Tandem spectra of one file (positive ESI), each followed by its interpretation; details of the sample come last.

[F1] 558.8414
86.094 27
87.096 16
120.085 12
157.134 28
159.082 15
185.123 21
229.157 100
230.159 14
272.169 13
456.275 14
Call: Unknown. Retention time: 271 s.

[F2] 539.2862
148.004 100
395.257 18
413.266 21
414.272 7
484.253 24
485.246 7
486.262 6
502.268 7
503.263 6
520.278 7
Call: Best ion formula, uncertain: C26H45NNaO7S+. The selected precursor is its M+1 isotope peak. Retention time: 279 s.

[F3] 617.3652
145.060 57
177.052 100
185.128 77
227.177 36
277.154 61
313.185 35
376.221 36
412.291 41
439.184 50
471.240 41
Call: Small ions: 145.060 C5H9N2O3+. Retention time: 296 s.

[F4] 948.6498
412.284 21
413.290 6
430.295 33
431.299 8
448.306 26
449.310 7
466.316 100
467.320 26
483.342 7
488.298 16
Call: Best ion formula, uncertain: C52H90N3O12+. This ion alone may not settle the call. Retention time: 297 s.
Peak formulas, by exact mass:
483.342 C26H47N2O6+
466.316 C26H44NO6+
448.306 C26H42NO5+
430.295 C26H40NO4+
412.284 C26H38NO3+

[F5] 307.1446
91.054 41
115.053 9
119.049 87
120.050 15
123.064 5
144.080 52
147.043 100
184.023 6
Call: [M+H]+ of C19H18N2O2; best candidate, uncertain: O=C(C=Cc1ccc(O)cc1)NCCc1c[nH]c2ccccc12. Retention time: 300 s.
Possible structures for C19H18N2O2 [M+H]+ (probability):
O=C(C=Cc1ccc(O)cc1)NCCc1c[nH]c2ccccc12, p=54%
O=C(C=Cc1ccc(O)cc1)NCCc1cc2ccccc2[nH]1, p=3%
other, p=43%
Peak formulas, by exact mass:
147.043 C9H7O2+ (C10H12N2 lost)
144.080 C10H10N+ (C9H9NO2 lost)
119.049 C8H7O+ (C11H12N2O lost)
91.054 C7H7+

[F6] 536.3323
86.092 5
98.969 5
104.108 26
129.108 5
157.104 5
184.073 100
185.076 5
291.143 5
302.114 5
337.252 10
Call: Likely the lipid PC 18:1 (C26H50NO8P, [M+H]+). A better scan would help confirm this. Retention time: 321 s.
Peak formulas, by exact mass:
337.252 C24H33O+ (C2H18NO7P lost)
184.073 C5H15NO4P+

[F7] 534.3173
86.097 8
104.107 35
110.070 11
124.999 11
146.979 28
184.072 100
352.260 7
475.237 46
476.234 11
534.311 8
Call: Best ion formula, uncertain: C26H49NO8P+. Likely class: Glycerophospholipids. Retention time: 331 s.
Peak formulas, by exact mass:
352.260 C17H39NO4P+ (C9H10O4 lost)
184.072 C5H15NO4P+
124.999 C2H6O4P+
104.107 C5H14NO+
86.097 C5H12N+

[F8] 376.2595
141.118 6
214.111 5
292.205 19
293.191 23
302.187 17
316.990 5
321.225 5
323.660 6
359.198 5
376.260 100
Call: Ion formula C21H34N3O3+; adduct and structure open. A better scan would help confirm this. Retention time: 346 s.

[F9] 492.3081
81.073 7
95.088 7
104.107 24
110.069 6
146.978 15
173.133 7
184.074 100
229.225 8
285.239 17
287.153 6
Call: Ion C24H47NO7P+, likely [M+H]+ of C24H46NO7P; structure open. Retention time: 357 s.
Peak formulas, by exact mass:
184.074 C12H10NO+
173.133 C13H17+
104.107 C5H14NO+

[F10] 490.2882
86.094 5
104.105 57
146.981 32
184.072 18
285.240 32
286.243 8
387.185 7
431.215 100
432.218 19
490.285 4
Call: A weak lead: LPC 14:0, C22H46NO7P, [M+Na]+. This ion alone may not settle the call. Retention time: 364 s.
Peak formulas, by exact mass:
490.285 C22H46NNaO7P+ (precursor)
431.215 C19H37NaO7P+ (C3H9N lost)
146.981 C2H5NaO4P+

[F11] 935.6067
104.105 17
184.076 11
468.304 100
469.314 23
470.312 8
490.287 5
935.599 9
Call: A weak lead: LPC 14:0, C22H46NO7P, [2M+H]+. This ion alone may not settle the call. Retention time: 364 s.
Peak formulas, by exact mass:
935.599 C44H93N2O14P2+ (precursor)
184.076 C12H10NO+

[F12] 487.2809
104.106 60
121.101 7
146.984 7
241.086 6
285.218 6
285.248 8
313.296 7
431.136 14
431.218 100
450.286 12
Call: Precursor loses C4H8 to 431.218. Small ions: 121.101 C9H13+. Retention time: 365 s.

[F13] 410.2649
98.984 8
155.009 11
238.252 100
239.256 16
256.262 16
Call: Ion C19H41NO6P+, likely [M+H]+ of C19H40NO6P; structure open. A better scan would help confirm this. Retention time: 369 s.
Peak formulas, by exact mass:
256.262 C16H34NO+ (C3H7O5P lost)
238.252 C16H32N+ (C3H9O6P lost)
155.009 C3H8O5P+
98.984 H4O4P+

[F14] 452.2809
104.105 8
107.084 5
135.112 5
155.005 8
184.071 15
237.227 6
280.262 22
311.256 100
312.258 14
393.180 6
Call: Best ion formula, uncertain: C28H38NO4+. A better scan would help confirm this. Retention time: 370 s.

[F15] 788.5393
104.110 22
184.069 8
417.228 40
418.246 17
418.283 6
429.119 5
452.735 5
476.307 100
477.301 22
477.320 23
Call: Best ion formula, uncertain: C42H79NO10P+. A better scan would help confirm this. Retention time: 372 s.

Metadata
Source: Mus musculus
Instrument: maXis
Treatment: gavage of Glycocholic acid
Extract: methanol-water (7:3)
Method: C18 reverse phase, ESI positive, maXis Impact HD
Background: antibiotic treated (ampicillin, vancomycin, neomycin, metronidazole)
Health: healthy
Material: stomach
Title: Antibiotic Mice All Tissue
Repository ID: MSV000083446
